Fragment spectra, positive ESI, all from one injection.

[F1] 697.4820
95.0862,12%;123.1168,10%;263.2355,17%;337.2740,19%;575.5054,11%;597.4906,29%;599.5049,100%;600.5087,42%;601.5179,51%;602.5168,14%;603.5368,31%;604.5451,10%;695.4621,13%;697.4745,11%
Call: A weak lead: PA 36:4, C39H69O8P, [M+H]+. It comes off at 9.9 min.
Assigned peaks: 601.5179 = C39H69O4+ (HO4P lost) | 599.5049 = C39H67O4+ (H3PO4 lost) | 597.4906 = C39H65O4+ (H5O4P lost) | 575.5054 = C37H67O4+ (C2H3O4P lost) | 337.2740 = C21H37O3+ | 123.1168 = C9H15+ | 95.0862 = C7H11+

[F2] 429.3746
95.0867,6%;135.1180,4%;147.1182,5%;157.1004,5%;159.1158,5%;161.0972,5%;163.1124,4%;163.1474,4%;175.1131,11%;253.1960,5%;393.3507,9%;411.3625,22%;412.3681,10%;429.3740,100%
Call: Ion C29H49O2+, likely [M+H]+ of C29H48O2; structure open. It comes off at 10.0 min.
Assigned peaks: 429.3740 = C29H49O2+ precursor | 411.3625 = C29H47O+ (H2O lost) | 393.3507 = C29H45+ (2 H2O lost) | 175.1131 = C12H15O+ | 163.1124 = C11H15O+ | 161.0972 = C11H13O+ | 147.1182 = C11H15+ | 135.1180 = C10H15+ | 95.0867 = C7H11+
Candidates for C29H48O2 [M+H]+, with the chance of each: CCC(CCC(C)C1CCC2C3C(=O)C=C4CC(O)CCC4(C)C3CCC12C)C(C)C, p=0.12 | CCC(CCC(C)C1CCC2C3C(C=O)=C4CC(O)CCC4(C)C3CCC12C)C(C)C, p=0.08 | Stigmastane-3,6-dione, CCC(CCC(C)C1CCC2C3CC(=O)C4CC(=O)CCC4(C)C3CCC12C)C(C)C, p=0.04 | not listed, p=0.76

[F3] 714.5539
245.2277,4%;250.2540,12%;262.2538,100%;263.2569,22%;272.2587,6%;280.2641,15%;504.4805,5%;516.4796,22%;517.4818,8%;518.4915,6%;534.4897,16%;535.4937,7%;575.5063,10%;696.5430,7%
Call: A weak lead: HexCer 34:2;O3, C40H75NO9, [M+H]+. It comes off at 10.0 min.
Assigned peaks: 696.5430 = C40H74NO8+ (H2O lost) | 575.5063 = C37H67O4+ (C3H9NO5 lost) | 534.4897 = C34H64NO3+ (C6H12O6 lost) | 518.4915 = C34H64NO2+ (C6H12O7 lost) | 516.4796 = C34H62NO2+ (C6H14O7 lost) | 504.4805 = C33H62NO2+ | 280.2641 = C18H34NO+ | 272.2587 = C16H34NO2+ | 262.2538 = C18H32N+ | 250.2540 = C17H32N+ | 245.2277 = C18H29+

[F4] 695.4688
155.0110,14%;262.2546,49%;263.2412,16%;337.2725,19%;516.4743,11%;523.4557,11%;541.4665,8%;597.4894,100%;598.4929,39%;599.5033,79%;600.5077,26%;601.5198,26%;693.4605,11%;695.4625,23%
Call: Ion formula probably C39H68O8P+. It comes off at 10.0 min.
Assigned peaks: 599.5033 = C39H67O4+ (HO4P lost) | 597.4894 = C39H65O4+ (H3PO4 lost) | 541.4665 = C36H61O3+ (C3H7O5P lost) | 523.4557 = C36H59O2+ (C3H9O6P lost) | 337.2725 = C21H37O3+ | 155.0110 = C3H8O5P+

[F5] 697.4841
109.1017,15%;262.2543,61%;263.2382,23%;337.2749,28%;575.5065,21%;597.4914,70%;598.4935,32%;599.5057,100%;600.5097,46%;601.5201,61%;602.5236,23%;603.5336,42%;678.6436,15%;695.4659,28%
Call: A weak lead: PA 36:4, C39H69O8P, [M+H]+. It comes off at 10.2 min.
Assigned peaks: 601.5201 = C39H69O4+ (HO4P lost) | 599.5057 = C39H67O4+ (H3PO4 lost) | 597.4914 = C39H65O4+ (H5O4P lost) | 575.5065 = C37H67O4+ (C2H3O4P lost) | 337.2749 = C21H37O3+ | 263.2382 = C18H31O+ | 109.1017 = C8H13+

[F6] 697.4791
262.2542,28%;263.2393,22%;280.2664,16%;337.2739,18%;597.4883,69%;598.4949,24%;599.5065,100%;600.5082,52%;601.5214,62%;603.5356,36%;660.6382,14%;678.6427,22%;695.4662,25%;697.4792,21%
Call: A weak lead: PA 36:4, C39H69O8P, [M+H]+. It comes off at 10.2 min.
Assigned peaks: 697.4792 = C39H70O8P+ precursor | 601.5214 = C39H69O4+ (HO4P lost) | 599.5065 = C39H67O4+ (H3PO4 lost) | 598.4949 = C39H66O4+• | 597.4883 = C39H65O4+ (H5O4P lost) | 337.2739 = C21H37O3+ | 263.2393 = C18H31O+

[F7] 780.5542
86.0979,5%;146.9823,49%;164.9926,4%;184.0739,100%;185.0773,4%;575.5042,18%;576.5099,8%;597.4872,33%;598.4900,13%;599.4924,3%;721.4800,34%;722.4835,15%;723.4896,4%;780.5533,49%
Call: Ion formula probably C42H80NNaO8P+. Likely class: Glycerophospholipids. It comes off at 10.3 min.
Assigned peaks: 780.5533 = C42H80NNaO8P+ precursor | 721.4800 = C39H71NaO8P+ (C3H9N lost) | 146.9823 = C2H5NaO4P+ | 86.0979 = C5H12N+

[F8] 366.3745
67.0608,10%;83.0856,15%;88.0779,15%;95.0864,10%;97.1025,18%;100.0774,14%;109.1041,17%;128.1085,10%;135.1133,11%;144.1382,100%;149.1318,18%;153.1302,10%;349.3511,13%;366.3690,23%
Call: The ion is C24H48NO+. A better scan would help confirm this. It comes off at 10.4 min.
Assigned peaks: 144.1382 = C8H18NO+ | 128.1085 = C7H14NO+ | 97.1025 = C7H13+ | 95.0864 = C7H11+ | 83.0856 = C6H11+

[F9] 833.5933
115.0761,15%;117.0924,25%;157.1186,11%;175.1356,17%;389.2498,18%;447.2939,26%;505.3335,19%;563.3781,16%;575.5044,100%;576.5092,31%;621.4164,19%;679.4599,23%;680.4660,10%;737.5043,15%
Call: A weak lead: PC 40:7, C48H82NO8P, [M+H]+. The selected precursor is its M+1 isotope peak. It comes off at 10.5 min.

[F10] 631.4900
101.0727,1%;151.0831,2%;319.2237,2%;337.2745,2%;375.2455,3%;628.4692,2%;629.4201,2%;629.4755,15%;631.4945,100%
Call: The ion is C37H68NaO6+. It comes off at 10.8 min.

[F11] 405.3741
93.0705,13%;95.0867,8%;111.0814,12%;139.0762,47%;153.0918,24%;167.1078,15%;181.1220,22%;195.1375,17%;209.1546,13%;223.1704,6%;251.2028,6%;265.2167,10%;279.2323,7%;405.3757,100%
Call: Tentative formulas, best first: C27H49O2+ (93% of fragment height). If C27H49O2+: fragment formulas: 279.2323 C18H31O2+, 265.2167 C17H29O2+, 251.2028 C16H27O2+, 223.1704 C14H23O2+, 209.1546 C13H21O2+, 195.1375 C12H19O2+, 181.1220 C11H17O2+, 167.1078 C10H15O2+, 153.0918 C9H13O2+, 139.0762 C8H11O2+, 111.0814 C7H11O+, 95.0867 C7H11+, 93.0705 C7H9+. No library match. It comes off at 10.8 min.

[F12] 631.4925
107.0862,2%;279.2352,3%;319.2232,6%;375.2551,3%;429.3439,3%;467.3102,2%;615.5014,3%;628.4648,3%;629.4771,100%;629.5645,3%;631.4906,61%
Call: The ion is C37H68NaO6+. A better scan would help confirm this. It comes off at 10.8 min.

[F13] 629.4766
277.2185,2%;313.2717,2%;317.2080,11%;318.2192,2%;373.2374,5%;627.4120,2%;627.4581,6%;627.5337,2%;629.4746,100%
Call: Ion formula probably C37H66NaO6+. It comes off at 10.9 min.
Assigned peaks: 629.4746 = C37H66NaO6+ precursor | 373.2374 = C21H34NaO4+ | 317.2080 = C18H30NaO3+ | 277.2185 = C18H29O2+

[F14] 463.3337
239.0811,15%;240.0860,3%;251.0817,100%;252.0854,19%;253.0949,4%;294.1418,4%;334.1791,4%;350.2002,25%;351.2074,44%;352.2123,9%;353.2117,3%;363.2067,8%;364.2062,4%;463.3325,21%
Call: [M+H]+ of C30H42N2O2; a weak lead is 1,4-bis(octylamino)anthracene-9,10-dione, CCCCCCCCNc1ccc(NCCCCCCCC)c2c1C(=O)c1ccccc1C2=O or something close to it. It comes off at 10.9 min.
Assigned peaks: 463.3325 = C30H43N2O2+ precursor | 363.2067 = C23H27N2O2+ (C7H16 lost) | 351.2074 = C22H27N2O2+ (C8H16 lost) | 350.2002 = C22H26N2O2+• | 251.0817 = C15H11N2O2+ | 239.0811 = C14H11N2O2+
Candidates for C30H42N2O2 [M+H]+, with the chance of each: 1,4-bis(octylamino)anthracene-9,10-dione, CCCCCCCCNc1ccc(NCCCCCCCC)c2c1C(=O)c1ccccc1C2=O, p=0.26 | 1,4-bis(2-ethylhexylamino)anthracene-9,10-dione, CCCCC(CC)CNc1ccc(NCC(CC)CCCC)c2c1C(=O)c1ccccc1C2=O, p=0.26 | not listed, p=0.48

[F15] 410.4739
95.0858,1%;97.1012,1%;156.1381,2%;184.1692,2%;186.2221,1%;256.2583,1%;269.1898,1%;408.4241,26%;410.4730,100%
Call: Ion formula probably C28H60N+. A better scan would help confirm this. It comes off at 11.0 min.

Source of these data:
Source given for the study: food metagenome
MS platform: maXis
Study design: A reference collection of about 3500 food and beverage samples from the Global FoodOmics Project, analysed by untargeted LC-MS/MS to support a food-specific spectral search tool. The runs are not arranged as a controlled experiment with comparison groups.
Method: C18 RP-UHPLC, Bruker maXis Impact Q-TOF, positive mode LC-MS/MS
Material: food and beverage
Extract: ethanol
Project: Global Foodomics dataset 3500
